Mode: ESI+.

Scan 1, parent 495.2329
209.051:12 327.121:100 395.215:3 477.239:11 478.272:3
C29H35O7+; most likely C29H34O7 as [M+H]+. No structure assigned. Likely class: Benzene and substituted derivatives. This scan alone may not settle the call. Confidence 0.88. It comes off at 9.2 min.
Structure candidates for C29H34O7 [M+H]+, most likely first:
- CC(=O)c1ccc(OCC(O)COc2ccc(C(C)(C)c3ccc(OCC(O)CO)cc3)cc2)cc1 (in silico), p=17%
- not listed, p=83%

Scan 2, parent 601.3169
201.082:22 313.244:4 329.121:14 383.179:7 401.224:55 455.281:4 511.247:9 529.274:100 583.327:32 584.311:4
Likely (AA-BD)3 cyclic, O=C1CCCCC(=O)OCCCCOC(=O)CCCCC(=O)OCCCCOC(=O)CCCCC(=O)OCCCCO1 (C30H48O12, [M+H]+). Likely class: Carboxylic acids and derivatives. This scan alone may not settle the call. Confidence 0.75. It comes off at 9.2 min.
Structure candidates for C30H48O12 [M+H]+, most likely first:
- (AA-BD)3 cyclic, O=C1CCCCC(=O)OCCCCOC(=O)CCCCC(=O)OCCCCOC(=O)CCCCC(=O)OCCCCO1, p=75%
- not listed, p=25%

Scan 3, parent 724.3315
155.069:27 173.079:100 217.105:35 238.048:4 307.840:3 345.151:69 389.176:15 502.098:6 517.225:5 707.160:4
C32H54NO17+; most likely C32H50O17 as [M+NH4]+. No structure assigned. Confidence 0.74. It comes off at 8.9 min.

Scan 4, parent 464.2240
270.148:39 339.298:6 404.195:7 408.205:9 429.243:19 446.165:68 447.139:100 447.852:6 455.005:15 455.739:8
Ion formula probably C24H34NO8+. This scan alone may not settle the call. Much of the strong signal is not assigned to this ion. It comes off at 8.3 min.

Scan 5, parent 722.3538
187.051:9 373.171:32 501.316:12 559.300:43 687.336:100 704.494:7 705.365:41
Ion formula probably C33H56NO16+. This scan alone may not settle the call. Much of the strong signal is not assigned to this ion. It comes off at 8.7 min.

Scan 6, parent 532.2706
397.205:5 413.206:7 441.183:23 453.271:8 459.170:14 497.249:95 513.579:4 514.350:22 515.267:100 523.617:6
Ion formula probably C25H42NO11+. This ion alone may not settle the call. Much of the strong signal is not assigned to this ion. It comes off at 8.8 min.

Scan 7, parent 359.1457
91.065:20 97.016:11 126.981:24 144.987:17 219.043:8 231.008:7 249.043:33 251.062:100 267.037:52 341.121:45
Ion formula probably C20H23O6+. This scan alone may not settle the call. Much of the strong signal is not assigned to this ion. It comes off at 8.1 min.

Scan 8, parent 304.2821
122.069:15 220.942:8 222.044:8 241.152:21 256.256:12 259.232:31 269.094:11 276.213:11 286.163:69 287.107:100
Composition C17H38NO3+; not identified further. This scan alone may not settle the call. Much of the strong signal is not assigned to this ion. It comes off at 8.1 min.

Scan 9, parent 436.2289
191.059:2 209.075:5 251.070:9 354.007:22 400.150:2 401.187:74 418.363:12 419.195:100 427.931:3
Ion formula probably C23H34NO7+. It comes off at 8.2 min.

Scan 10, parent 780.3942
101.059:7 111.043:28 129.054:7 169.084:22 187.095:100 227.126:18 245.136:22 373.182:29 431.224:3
C36H62NO17+; most likely C36H58O17 as [M+NH4]+. No structure assigned. Confidence 0.75. It comes off at 9.1 min.

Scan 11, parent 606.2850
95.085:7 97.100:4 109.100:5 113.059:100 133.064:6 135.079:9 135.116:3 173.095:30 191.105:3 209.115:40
C31H44NO11+; most likely C31H40O11 as [M+NH4]+. No structure assigned. Confidence 0.80. It comes off at 9.1 min.

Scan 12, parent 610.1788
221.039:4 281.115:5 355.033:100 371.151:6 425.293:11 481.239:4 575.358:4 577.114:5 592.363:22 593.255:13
Reads as siloxane background ion. This scan alone may not settle the call. Confidence 0.93. It comes off at 8.1 min.

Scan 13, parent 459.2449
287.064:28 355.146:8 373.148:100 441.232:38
C25H35N2O6+; most likely C25H34N2O6 as [M+H]+. No structure assigned. Likely class: Benzene and substituted derivatives. This scan alone may not settle the call. Confidence 0.90. It comes off at 9.3 min.
Structure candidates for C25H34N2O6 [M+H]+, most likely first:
- CC(C)(CO)COC(=O)Nc1ccc(Cc2ccc(NC(=O)OCC(C)(C)CO)cc2)cc1 (in silico), p=8%
- O=C(Nc1ccc(Cc2ccc(NC(=O)OCCCCCO)cc2)cc1)OCCCCCO (in silico), p=3%
- not listed, p=89%

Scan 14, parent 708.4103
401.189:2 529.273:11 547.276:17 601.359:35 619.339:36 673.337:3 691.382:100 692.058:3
Composition C34H62NO14+; not identified further. This scan alone may not settle the call. It comes off at 9.2 min.

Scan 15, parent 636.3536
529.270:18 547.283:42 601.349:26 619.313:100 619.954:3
Composition C30H54NO13+; not identified further. This scan alone may not settle the call. Much of the strong signal is not assigned to this ion. It comes off at 8.7 min.

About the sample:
Organism: Homo sapiens
Instrument: LTQ Orbitrap Velos
Preparation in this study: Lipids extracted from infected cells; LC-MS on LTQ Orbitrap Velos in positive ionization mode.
Treatment: icSARS-CoV delta ORF6 mutant infection
Time: 24 h post-infection
Method: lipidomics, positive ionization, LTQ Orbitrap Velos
Strain: 2B4
Material: cells
Dose: MOI 5
Data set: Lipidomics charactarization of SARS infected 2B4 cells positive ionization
Keywords: proteomics
